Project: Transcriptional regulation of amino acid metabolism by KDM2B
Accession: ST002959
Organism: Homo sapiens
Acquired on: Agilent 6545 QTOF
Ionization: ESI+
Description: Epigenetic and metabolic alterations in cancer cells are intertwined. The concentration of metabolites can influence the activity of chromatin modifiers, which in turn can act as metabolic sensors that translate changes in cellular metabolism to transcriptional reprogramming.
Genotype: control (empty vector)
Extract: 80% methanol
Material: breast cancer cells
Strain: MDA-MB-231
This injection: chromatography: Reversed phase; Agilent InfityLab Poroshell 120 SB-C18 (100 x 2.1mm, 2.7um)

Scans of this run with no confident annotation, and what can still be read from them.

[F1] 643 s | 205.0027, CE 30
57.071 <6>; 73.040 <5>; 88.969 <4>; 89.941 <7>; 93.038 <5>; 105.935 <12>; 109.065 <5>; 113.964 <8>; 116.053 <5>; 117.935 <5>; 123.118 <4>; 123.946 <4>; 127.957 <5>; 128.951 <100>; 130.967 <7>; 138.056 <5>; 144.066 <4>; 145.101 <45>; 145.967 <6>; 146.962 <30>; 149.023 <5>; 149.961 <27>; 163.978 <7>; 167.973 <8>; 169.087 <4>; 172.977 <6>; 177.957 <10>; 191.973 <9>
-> Likely inorganic or metal-containing ion.

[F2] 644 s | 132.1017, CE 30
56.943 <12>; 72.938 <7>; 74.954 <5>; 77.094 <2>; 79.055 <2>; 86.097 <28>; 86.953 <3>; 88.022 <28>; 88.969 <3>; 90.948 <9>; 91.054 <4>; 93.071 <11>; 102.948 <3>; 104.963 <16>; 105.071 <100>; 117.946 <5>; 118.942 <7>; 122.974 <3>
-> Composition C6H14NO2+; not identified further. Some main peaks are unassigned, so the spectrum may be mixed.

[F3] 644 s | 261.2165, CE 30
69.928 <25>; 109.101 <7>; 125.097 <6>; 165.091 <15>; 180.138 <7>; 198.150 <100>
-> Tentative formulas, best first: C13H29N2O3+ (57% of fragment height). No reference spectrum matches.

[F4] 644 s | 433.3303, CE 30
57.071 <51> C4H9+; 71.086 <100> C5H11+; 72.090 <5>; 85.102 <60> C6H13+; 88.076 <4>; 89.060 <13>; 97.065 <9> C6H9O+; 99.045 <5> C5H7O2+; 101.060 <6> C5H9O2+; 115.075 <4> C6H11O2+; 123.080 <8> C8H11O+; 129.846 <4>; 133.087 <5>; 149.023 <75> C8H5O3+; 153.013 <4>; 167.033 <4>; 169.085 <7>
-> Likely formula C27H44O4 ([M+H]+, ion C27H45O4+). Class: Benzene and substituted derivatives.
Ranked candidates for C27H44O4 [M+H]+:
  CC(C)CCCCCCCOC(=O)c1ccccc1C(=O)OCCCCCCC(C)C 14%
  2-O-decyl 1-O-nonyl benzene-1,2-dicarboxylate, CCCCCCCCCCOC(=O)c1ccccc1C(=O)OCCCCCCCCC 9%
  something else 77%

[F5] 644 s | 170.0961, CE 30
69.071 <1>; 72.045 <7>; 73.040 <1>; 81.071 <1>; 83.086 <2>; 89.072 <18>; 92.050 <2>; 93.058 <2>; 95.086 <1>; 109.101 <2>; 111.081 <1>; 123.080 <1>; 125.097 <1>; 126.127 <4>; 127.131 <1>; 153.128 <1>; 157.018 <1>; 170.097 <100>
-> Composition C12H12N+; not identified further.

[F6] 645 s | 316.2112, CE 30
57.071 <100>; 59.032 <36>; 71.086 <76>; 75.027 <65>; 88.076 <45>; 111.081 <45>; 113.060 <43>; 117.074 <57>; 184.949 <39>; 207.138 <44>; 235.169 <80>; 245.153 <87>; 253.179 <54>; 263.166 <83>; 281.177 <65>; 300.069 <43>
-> Composition C16H30NO5+; not identified further.

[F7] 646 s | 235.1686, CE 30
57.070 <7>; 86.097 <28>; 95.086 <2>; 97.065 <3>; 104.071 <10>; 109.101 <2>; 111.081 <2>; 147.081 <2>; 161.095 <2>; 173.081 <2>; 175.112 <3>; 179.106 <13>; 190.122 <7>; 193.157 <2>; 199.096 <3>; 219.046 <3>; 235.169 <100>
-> Mass differences fit C4H8 to 179.106. Low-mass fragments fit 111.081 C7H11O+, 109.101 C8H13+, 97.065 C6H9O+, 95.086 C7H11+, 86.097 C5H12N+, 57.070 C4H9+. Commonly read as 86.097 (leucine or isoleucine immonium), though other structures fit. Formula: undetermined. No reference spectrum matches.

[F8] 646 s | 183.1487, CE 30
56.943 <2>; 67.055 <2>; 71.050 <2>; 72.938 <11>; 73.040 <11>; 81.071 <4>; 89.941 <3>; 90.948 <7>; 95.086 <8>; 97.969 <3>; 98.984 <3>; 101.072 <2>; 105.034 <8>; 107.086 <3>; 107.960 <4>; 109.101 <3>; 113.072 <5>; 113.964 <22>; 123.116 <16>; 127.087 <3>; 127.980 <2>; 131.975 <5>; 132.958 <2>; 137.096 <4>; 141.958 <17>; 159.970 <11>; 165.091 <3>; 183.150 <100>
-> Ion formula probably C10H19N2O+.

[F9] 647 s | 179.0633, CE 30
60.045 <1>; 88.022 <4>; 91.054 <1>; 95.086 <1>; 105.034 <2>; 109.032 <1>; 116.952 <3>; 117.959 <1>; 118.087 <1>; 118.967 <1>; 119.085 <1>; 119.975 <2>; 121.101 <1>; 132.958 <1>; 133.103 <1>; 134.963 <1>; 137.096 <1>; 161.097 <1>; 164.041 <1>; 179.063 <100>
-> Low-mass fragments fit 118.087 C5H12NO2+, 91.054 C7H7+. Commonly read as 91.054 (benzyl or tropylium), though other structures fit. Formula: undetermined. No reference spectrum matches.

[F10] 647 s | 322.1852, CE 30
57.035 <29> C3H5O+; 75.004 <16>; 83.050 <27> C5H7O+; 84.045 <21> C4H6NO+; 88.076 <19> C4H10NO+; 95.086 <53> C7H11+; 99.044 <28> C5H7O2+; 106.916 <18>; 111.081 <24> C7H11O+; 114.038 <52>; 120.082 <100> C8H10N+; 123.082 <18> C8H11O+ (loss of C6H17NO6); 130.033 <28>; 157.050 <28> C7H9O4+ (loss of C7H19NO3); 166.087 <74> C9H12NO2+ (loss of C5H16O5); 277.103 <44>
-> Ion formula probably C14H28NO7+.

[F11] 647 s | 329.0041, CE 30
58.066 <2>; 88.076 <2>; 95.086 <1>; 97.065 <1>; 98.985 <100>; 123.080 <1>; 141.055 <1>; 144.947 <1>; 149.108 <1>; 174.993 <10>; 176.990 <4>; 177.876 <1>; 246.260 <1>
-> Likely inorganic or metal-containing ion. A better scan would help confirm this.

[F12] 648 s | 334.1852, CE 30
55.055 <27> C4H7+; 59.050 <20> C3H7O+; 69.071 <30> C5H9+; 70.066 <29>; 88.076 <20>; 91.939 <18>; 95.085 <31> C7H11+; 97.065 <98> C6H9O+; 97.914 <16>; 99.044 <54> C5H7O2+; 101.060 <70> C5H9O2+; 109.065 <22> C7H9O+; 111.081 <58> C7H11O+; 113.060 <100> C6H9O2+; 115.076 <26> C6H11O2+; 116.071 <23>; 123.080 <31> C8H11O+; 131.071 <20> C6H11O3+; 137.096 <21> C9H13O+ (loss of C6H15NO6); 154.161 <17>; 155.106 <24>; 160.043 <19>; 169.087 <51> C9H13O3+ (loss of C6H15NO4); 187.093 <16>; 193.124 <17> C12H17O2+ (loss of C3H11NO5); 217.063 <92>; 220.042 <55>; 262.282 <16>
-> Ion formula probably C15H28NO7+. This spectrum alone may not be enough to confirm it.

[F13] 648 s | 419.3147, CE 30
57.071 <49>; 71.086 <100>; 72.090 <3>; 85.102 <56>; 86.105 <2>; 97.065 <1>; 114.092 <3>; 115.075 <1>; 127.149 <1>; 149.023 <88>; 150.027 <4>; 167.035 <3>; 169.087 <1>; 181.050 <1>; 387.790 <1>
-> Low-mass fragments fit 85.102 C6H13+, 71.086 C5H11+. Formula: undetermined. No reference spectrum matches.

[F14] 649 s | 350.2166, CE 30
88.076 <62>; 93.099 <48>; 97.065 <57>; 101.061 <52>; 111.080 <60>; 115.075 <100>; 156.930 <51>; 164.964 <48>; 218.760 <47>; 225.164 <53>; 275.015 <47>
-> Ion formula probably C16H32NO7+. A better scan would help confirm this. Some main peaks are unassigned, so the spectrum may be mixed.

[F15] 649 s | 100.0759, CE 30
55.055 <8> C4H7+ (loss of CH3NO); 56.050 <2> C3H6N+ (loss of C2H4O); 58.029 <4> C2H4NO+ (loss of C3H6); 69.034 <2> C4H5O+ (loss of CH5N); 71.050 <1> C4H7O+ (loss of CH3N); 72.045 <2> C3H6NO+ (loss of C2H4); 82.066 <1> C5H8N+ (loss of H2O); 83.086 <11>; 98.061 <1>; 100.076 <100> C5H10NO+ precursor
-> Ion formula probably C5H10NO+.

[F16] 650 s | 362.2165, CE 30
76.040 <100> C2H6NO2+; 81.070 <29> C6H9+; 85.047 <15>; 88.076 <29> C4H10NO+; 95.086 <41> C7H11+; 97.065 <25> C6H9O+; 99.044 <27> C5H7O2+; 101.060 <24> C5H9O2+; 109.101 <36> C8H13+; 113.060 <18> C6H9O2+; 115.075 <20> C6H11O2+; 121.102 <32> C9H13+; 123.082 <32> C8H11O+; 125.097 <18> C8H13O+; 127.076 <19> C7H11O2+; 133.101 <16> C10H13+; 136.062 <27>; 149.132 <22>; 155.906 <16>; 169.087 <20> C9H13O3+ (loss of C8H19NO4); 221.155 <18> C14H21O2+ (loss of C3H11NO5); 226.956 <17>; 233.191 <29> C16H25O+ (loss of CH7NO6); 251.201 <79> C16H27O2+ (loss of CH5NO5); 267.159 <21> C15H23O4+ (loss of C2H9NO3); 280.231 <19>; 314.300 <17>
-> Likely formula C17H31NO7 ([M+H]+, ion C17H32NO7+).

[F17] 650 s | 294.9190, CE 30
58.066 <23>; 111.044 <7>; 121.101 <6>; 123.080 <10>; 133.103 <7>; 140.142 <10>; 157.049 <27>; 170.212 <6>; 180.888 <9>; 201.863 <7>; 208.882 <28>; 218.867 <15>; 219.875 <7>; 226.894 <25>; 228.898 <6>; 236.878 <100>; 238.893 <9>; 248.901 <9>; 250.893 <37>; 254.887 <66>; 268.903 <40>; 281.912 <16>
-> Likely inorganic or metal-containing ion.

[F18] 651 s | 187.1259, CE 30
81.071 <2>; 83.086 <19> C6H11+ (loss of C3H8N2S); 88.022 <100> C3H6NS+ (loss of C6H13N); 89.025 <2>; 89.941 <3>; 95.086 <3>; 105.049 <4>; 109.102 <13> C8H13+ (loss of CH6N2S); 116.952 <8>; 117.960 <6>; 118.967 <3>; 119.975 <7>; 122.930 <3>; 123.118 <3>; 126.055 <2>; 127.111 <6>; 134.963 <3>; 137.060 <2>; 140.940 <6>; 141.091 <2>; 142.070 <7> C7H12NS+ (loss of C2H7N); 145.954 <2>; 152.107 <2>; 163.966 <4>; 169.087 <2>; 170.118 <2>; 172.993 <2>; 187.127 <100> C9H19N2S+ precursor
-> [M+H]+ of C9H18N2S; best candidate, uncertain: 3-cyclohexyl-1,1-dimethylthiourea, CN(C)C(=S)NC1CCCCC1.
Ranked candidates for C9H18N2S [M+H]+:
  3-cyclohexyl-1,1-dimethylthiourea, CN(C)C(=S)NC1CCCCC1 60%
  something else 40%

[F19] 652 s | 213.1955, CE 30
53.039 <6> C4H5+ (loss of C8H20N2O); 57.071 <10> C4H9+ (loss of C8H16N2O); 61.041 <11>; 69.071 <5> C5H9+ (loss of C7H16N2O); 73.040 <100> C2H5N2O+ (loss of C10H20); 81.071 <3>; 83.086 <9> C6H11+ (loss of C6H14N2O); 85.102 <3>; 88.076 <37> C4H10NO+ (loss of C8H15N); 93.071 <3>; 95.086 <5> C7H11+ (loss of C5H14N2O); 97.102 <17> C7H13+ (loss of C5H12N2O); 105.045 <4>; 107.086 <4> C8H11+ (loss of C4H14N2O); 109.101 <4> C8H13+ (loss of C4H12N2O); 111.117 <4>; 114.055 <3>; 115.075 <3>; 121.102 <4>; 135.118 <3>; 137.096 <3>; 141.001 <60>; 149.134 <3>; 153.090 <4>; 158.027 <42>; 170.189 <4>; 196.168 <3>; 213.197 <53> C12H25N2O+ precursor
-> Likely formula C12H24N2O ([M+H]+, ion C12H25N2O+).
Ranked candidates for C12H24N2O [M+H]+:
  CCCCCCCCC=CCNC(N)=O (in silico) 11%
  5-nonyl-4,5-dihydro-1,3-oxazol-2-amine, CCCCCCCCCC1CN=C(N)O1 3%
  something else 86%
